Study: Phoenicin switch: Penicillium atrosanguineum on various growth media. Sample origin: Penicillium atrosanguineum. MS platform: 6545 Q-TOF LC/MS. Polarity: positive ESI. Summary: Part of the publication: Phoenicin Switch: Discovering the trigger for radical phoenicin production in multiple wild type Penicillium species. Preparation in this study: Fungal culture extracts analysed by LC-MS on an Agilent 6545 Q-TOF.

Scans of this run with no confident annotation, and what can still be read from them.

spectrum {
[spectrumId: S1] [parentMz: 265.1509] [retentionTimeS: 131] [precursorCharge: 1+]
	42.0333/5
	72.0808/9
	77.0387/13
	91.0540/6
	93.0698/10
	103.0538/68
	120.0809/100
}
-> Low-mass fragments fit 93.0698 C7H9+, 72.0808 C4H10N+.

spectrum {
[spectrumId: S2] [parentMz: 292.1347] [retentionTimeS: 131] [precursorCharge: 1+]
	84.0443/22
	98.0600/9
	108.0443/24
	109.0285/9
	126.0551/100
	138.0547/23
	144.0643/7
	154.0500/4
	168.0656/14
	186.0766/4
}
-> Low-mass fragments fit 126.0551 C6H8NO2+, 84.0443 C4H6NO+. Possible markers: 84.0443 (glutamate or glutamine fragment).

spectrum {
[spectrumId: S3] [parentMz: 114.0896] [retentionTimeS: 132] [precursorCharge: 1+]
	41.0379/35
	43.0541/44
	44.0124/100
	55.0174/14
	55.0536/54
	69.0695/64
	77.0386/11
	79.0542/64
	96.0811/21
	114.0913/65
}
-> Losses from the precursor: CH3NO to 69.0695, C3H9N to 55.0174. Low-mass fragments fit 69.0695 C5H9+, 55.0536 C4H7+, 55.0174 C3H3O+, 43.0541 C3H7+, 41.0379 C3H5+.

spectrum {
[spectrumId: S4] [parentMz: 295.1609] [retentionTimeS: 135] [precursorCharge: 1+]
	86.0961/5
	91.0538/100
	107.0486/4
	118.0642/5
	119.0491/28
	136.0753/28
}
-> Low-mass fragments fit 91.0538 C7H7+, 86.0961 C5H12N+. Possible markers: 91.0538 (benzyl or tropylium). Tentative formulas, best first: C10H23N4O6+ (100% of fragment height).

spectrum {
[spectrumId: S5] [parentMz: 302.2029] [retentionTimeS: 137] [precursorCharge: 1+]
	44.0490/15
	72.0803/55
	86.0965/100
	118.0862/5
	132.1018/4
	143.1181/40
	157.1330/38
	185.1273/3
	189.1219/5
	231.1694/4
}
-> Low-mass fragments fit 143.1181 C7H15N2O+, 86.0965 C5H12N+, 72.0803 C4H10N+, 44.0490 C2H6N+. Possible markers: 86.0965 (leucine or isoleucine immonium).

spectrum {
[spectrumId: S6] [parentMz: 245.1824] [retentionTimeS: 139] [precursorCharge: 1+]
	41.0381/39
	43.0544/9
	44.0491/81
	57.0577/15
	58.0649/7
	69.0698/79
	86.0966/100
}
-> Low-mass fragments fit 44.0491 C2H6N+, 43.0544 C3H7+, 41.0381 C3H5+.

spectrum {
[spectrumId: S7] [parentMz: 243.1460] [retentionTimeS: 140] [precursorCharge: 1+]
	121.0650/100 = C8H9O+ loss of C7H10N2
	123.0920/30 = C7H11N2+ loss of C8H8O
	243.1494/64 = precursor
}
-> C15H19N2O+; most likely C15H18N2O as [M+H]+. No structure assigned.

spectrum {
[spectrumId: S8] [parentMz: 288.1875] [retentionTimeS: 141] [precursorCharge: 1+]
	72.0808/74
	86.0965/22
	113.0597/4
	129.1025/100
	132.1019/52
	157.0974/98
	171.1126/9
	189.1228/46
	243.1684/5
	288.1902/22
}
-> Low-mass fragments fit 129.1025 C6H13N2O+, 86.0965 C5H12N+, 72.0808 C4H10N+.

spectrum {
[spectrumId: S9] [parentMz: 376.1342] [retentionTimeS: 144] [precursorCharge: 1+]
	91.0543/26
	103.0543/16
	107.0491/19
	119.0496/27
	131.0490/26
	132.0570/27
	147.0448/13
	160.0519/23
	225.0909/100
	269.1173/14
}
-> Reads as calcium adduct ion (CaC14H28N2O5S+).

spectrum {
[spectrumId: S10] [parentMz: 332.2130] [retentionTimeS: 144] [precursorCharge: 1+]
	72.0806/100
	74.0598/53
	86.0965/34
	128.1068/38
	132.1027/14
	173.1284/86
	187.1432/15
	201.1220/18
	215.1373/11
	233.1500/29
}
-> Low-mass fragments fit 132.1027 C6H14NO2+, 86.0965 C5H12N+, 74.0598 C3H8NO+, 72.0806 C4H10N+. Possible markers: 86.0965 (leucine or isoleucine immonium).

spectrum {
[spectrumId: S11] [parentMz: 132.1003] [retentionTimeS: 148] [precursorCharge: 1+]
	41.0376/25 = C3H5+ loss of C3H9NO2
	42.0321/17
	43.0538/66 = C3H7+ loss of C3H7NO2
	44.0486/100 = C2H6N+ loss of C4H8O2
	46.9862/13
	55.9330/21
	62.9818/83
	73.0628/20
	86.0967/75 = C5H12N+ loss of CH2O2
	88.0136/31
}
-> C6H14NO2+; most likely C6H13NO2 as [M+H]+. No structure assigned. Likely class: Carboxylic acids and derivatives.
Chance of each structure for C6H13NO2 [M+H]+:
  Leucine, CC(C)CC(N)C(=O)O 0.15
  Isoleucine, CCC(C)C(N)C(=O)O 0.03
  none of these 0.82

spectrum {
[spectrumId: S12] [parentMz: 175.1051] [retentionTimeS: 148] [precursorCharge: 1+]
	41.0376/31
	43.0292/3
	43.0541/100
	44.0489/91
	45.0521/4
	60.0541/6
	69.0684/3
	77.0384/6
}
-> Low-mass fragments fit 41.0376 C3H5+.

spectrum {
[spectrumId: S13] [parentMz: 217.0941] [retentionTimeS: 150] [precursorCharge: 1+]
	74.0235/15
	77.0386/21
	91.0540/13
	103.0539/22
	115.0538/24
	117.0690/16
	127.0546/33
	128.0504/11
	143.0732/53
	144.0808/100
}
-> Low-mass fragments fit 117.0690 C9H9+, 103.0539 C8H7+, 91.0540 C7H7+, 77.0386 C6H5+, 74.0235 C2H4NO2+.

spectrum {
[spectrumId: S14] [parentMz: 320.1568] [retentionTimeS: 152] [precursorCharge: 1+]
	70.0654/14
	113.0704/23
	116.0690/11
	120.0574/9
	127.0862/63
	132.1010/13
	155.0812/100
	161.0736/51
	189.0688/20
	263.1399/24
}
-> Low-mass fragments fit 113.0704 C5H9N2O+, 70.0654 C4H8N+.

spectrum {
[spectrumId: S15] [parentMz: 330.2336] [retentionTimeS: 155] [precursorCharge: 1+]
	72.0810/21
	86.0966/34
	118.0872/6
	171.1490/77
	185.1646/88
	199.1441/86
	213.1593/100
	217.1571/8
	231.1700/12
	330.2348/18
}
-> Low-mass fragments fit 86.0966 C5H12N+, 72.0810 C4H10N+. Possible markers: 86.0966 (leucine or isoleucine immonium).
